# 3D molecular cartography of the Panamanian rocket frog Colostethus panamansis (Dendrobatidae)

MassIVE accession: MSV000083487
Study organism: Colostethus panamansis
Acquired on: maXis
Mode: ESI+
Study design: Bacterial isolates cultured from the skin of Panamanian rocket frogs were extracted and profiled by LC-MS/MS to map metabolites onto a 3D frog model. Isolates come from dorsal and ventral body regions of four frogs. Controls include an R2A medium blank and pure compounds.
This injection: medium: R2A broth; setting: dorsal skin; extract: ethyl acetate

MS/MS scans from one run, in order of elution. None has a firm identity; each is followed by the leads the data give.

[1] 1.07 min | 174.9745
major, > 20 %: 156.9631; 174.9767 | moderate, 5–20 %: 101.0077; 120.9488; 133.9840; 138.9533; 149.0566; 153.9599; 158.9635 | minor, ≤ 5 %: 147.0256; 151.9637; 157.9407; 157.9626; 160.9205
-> Precursor loses H2O to 156.9631, 2 H2O to 138.9533.

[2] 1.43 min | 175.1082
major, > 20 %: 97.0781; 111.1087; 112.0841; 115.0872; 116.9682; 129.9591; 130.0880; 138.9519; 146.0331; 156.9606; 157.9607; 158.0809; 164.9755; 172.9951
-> Likely formula C7H14N2O3 ([M+H]+, ion C7H15N2O3+).

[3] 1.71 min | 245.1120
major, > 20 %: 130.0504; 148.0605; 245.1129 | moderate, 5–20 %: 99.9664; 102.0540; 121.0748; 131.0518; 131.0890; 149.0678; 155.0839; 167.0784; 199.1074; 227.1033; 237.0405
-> Precursor loses CH2O2 to 199.1074. Fragments with one fitting formula: 102.0540 C4H8NO2+.
